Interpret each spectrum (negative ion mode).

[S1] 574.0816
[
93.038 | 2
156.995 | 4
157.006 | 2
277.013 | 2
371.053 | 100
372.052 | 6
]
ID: Tentative formulas, best first: C22H24NO15S- (score 0.16, explains 100%). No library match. tR 0.7 min.

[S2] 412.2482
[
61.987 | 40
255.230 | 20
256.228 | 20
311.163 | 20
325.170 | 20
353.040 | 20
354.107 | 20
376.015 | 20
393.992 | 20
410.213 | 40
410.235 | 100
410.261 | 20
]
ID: Tentative composition C20H39NNaO4S-. This ion alone may not settle the call. The spectrum may be mixed. tR 0.7 min.

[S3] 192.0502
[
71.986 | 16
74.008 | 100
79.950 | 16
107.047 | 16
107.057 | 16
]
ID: Ion C10H10NOS-, likely [M-H]- of C10H11NOS; structure open. This scan alone may not settle the call. (p = 0.73). tR 0.7 min.
Chance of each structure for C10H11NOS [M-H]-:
- 0.14 N-ethanethioyl-2-phenylacetamide, CC(=S)NC(=O)Cc1ccccc1
- 0.07 O=C(Cc1ccccc1)NC=CS (in silico)
- 0.79 not listed
Annotated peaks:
- 74.008 C2H4NS- (loss of C8H6O)

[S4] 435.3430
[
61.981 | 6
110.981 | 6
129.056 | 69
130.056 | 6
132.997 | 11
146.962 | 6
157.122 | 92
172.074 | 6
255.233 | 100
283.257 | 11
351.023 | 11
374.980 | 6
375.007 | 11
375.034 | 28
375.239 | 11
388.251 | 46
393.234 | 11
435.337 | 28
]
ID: Tentative formulas, best first: C22H47N2O6- (score 0.27, explains 43%). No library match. tR 0.7 min.

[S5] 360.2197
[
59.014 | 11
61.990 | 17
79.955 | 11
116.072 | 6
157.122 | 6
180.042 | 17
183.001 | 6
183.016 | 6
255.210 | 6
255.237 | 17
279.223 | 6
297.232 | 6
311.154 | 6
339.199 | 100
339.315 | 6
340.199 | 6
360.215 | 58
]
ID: By mass alone: 116.072 C5H10NO2-, 59.014 C2H3O2-. No formula scored well. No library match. tR 0.7 min.

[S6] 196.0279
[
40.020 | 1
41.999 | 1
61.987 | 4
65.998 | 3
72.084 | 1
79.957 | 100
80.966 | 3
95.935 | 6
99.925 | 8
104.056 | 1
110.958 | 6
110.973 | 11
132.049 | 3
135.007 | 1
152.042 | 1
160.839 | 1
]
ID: Tentative composition C5H10NO5S-. (p = 0.61). tR 0.7 min.
Chance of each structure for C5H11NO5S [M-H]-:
- 0.25 Tauropine, CC(NCCS(=O)(=O)O)C(=O)O
- 0.03 COCC(=O)NCCS(=O)(=O)O (in silico)
- 0.72 not listed

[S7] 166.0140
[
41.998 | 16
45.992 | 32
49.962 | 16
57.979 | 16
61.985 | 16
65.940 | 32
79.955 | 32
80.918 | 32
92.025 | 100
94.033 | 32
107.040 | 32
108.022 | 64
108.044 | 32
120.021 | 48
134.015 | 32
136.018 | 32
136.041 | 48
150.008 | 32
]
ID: Ion C7H4NO4-, likely [M-H]- of C7H5NO4; structure open. Much of the strong signal is not assigned to this ion. tR 0.8 min.

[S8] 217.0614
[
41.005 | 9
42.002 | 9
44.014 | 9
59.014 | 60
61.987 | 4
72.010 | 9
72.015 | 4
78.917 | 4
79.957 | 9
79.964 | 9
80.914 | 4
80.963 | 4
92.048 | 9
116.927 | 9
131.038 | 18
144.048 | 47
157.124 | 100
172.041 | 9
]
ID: Tentative composition C11H9N2O3-. Much of the strong signal is not assigned to this ion. tR 0.8 min.

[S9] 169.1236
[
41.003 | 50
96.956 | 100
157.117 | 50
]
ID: Tentative composition C10H17O2-. Much of the strong signal is not assigned to this ion. The spectrum may be mixed. tR 0.8 min.

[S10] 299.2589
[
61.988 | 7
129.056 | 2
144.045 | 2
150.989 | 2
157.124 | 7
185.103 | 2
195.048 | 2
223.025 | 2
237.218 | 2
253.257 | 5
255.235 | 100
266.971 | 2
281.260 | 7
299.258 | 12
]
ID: Ion C18H35O3-, likely [M-H]- of C18H36O3; structure open. (p = 0.87). tR 0.8 min.
Chance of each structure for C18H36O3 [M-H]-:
- 0.28 2-hydroxyoctadecanoate, CCCCCCCCCCCCCCCCC(O)C(=O)O
- 0.72 not listed
Annotated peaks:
- 157.124 C9H17O2- (loss of C9H18O)
- 255.235 C16H31O2- (loss of C2H4O)
- 299.258 C18H35O3- precursor

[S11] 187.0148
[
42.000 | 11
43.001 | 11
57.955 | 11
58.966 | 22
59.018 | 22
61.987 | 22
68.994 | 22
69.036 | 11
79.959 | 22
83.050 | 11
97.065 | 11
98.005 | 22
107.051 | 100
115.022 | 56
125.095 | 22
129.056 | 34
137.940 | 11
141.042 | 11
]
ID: Tentative composition C8H8ClO3-. This ion alone may not settle the call. Much of the strong signal is not assigned to this ion. tR 0.8 min.

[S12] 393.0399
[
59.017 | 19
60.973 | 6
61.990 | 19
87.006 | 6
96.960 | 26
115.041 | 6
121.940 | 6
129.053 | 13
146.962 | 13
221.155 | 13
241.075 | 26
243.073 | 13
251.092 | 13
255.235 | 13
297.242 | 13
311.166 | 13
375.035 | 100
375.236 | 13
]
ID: Tentative composition C19H14NaO6S-. This ion alone may not settle the call. Much of the strong signal is not assigned to this ion. tR 0.8 min.

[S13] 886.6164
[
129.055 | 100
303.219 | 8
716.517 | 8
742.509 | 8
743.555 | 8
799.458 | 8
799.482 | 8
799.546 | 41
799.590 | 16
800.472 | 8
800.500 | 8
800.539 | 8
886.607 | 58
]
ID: Tentative composition C48H89NO11P-. This ion alone may not settle the call. (p = 0.64). tR 0.9 min.
Annotated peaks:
- 129.055 C6H9O3-
- 303.219 C16H31O5-
- 716.517 C39H75NO8P- (loss of C9H14O3)
- 799.546 C44H80O10P- (loss of C4H9NO)
- 800.539 C43H79NO10P- (loss of C5H10O)

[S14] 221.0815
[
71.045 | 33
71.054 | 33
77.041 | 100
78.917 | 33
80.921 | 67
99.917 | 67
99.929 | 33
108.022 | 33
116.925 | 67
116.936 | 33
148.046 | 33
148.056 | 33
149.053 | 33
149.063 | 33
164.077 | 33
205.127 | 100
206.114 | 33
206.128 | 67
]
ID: Tentative composition C12H13O4-. The spectrum may be mixed. tR 0.9 min.

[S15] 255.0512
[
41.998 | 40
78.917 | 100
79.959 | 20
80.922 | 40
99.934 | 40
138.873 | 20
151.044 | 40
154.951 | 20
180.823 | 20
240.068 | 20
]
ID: Likely inorganic or metal-containing ion. (p = 0.65). tR 1.0 min.

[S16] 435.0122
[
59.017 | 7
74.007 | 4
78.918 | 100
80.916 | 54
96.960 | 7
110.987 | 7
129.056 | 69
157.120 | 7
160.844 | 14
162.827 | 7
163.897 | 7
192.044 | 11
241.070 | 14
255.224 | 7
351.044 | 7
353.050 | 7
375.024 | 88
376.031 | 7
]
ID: No formula scored well. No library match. The spectrum may be mixed. tR 1.0 min.

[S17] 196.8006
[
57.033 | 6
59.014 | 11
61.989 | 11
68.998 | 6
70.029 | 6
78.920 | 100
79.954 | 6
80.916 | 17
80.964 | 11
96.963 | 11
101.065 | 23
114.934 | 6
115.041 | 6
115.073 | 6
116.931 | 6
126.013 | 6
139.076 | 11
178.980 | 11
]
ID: No formula scored well. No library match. The spectrum may be mixed. tR 1.1 min.

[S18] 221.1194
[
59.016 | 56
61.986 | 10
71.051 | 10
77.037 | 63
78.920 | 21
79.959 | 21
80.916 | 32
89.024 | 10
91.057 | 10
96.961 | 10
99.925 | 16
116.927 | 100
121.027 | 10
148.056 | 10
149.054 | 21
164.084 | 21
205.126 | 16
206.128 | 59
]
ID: By mass alone: 89.024 C3H5O3-, 71.051 C4H7O-. No formula scored well. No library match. The spectrum may be mixed. tR 1.1 min.

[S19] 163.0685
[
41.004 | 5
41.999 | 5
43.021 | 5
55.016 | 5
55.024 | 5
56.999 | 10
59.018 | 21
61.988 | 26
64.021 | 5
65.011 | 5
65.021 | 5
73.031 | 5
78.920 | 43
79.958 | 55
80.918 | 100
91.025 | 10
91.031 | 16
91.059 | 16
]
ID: No formula scored well. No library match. tR 1.1 min.

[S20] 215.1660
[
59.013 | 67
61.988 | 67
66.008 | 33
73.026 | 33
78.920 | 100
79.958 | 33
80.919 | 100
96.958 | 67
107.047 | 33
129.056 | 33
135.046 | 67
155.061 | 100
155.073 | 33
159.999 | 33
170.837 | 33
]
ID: Tentative composition C12H23O3-. This scan alone may not settle the call. Much of the strong signal is not assigned to this ion. The spectrum may be mixed. tR 1.1 min.

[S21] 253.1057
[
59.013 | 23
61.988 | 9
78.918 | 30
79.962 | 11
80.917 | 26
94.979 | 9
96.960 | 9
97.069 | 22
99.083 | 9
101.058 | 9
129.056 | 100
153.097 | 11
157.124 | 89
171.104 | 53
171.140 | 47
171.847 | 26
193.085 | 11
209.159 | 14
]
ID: By mass alone: 99.083 C6H11O-, 59.013 C2H3O2-. Tentative formulas, best first: C13H17O5- (score 0.23, explains 37%). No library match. The spectrum may be mixed. tR 1.1 min.

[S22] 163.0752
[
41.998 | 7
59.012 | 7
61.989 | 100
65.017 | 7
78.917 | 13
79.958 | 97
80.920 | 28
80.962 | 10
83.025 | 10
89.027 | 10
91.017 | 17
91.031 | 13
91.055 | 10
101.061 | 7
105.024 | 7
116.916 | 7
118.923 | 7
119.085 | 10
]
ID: Precursor loses CO2 to 119.085. No formula scored well. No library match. tR 1.3 min.

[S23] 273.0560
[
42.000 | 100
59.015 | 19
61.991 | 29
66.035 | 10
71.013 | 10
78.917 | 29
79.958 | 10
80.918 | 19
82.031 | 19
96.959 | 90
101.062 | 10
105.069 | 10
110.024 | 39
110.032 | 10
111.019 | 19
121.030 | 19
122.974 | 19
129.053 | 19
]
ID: By mass alone: 111.019 C4H3N2O2-, 101.062 C5H9O2-, 82.031 C4H4NO-, 71.013 C3H3O2-. No formula scored well. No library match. tR 1.3 min.

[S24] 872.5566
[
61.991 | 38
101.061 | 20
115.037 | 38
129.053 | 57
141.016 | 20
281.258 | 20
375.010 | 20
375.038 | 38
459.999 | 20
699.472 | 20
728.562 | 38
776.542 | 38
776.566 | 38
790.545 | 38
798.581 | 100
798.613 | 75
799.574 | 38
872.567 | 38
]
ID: Tentative composition C44H82F3NO10P-. This ion alone may not settle the call. tR 1.3 min.

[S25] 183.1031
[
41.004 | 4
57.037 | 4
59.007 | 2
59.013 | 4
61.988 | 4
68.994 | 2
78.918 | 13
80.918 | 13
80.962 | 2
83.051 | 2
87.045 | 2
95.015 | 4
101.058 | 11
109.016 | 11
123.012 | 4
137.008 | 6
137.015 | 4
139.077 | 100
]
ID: Tentative formulas, best first: C10H15O3- (score 0.31, explains 38%). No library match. The spectrum may be mixed. tR 1.3 min.

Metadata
Organism or sample type: Homo sapiens
Acquired on: ABI Sciex 6600 TripleTOF
Sample: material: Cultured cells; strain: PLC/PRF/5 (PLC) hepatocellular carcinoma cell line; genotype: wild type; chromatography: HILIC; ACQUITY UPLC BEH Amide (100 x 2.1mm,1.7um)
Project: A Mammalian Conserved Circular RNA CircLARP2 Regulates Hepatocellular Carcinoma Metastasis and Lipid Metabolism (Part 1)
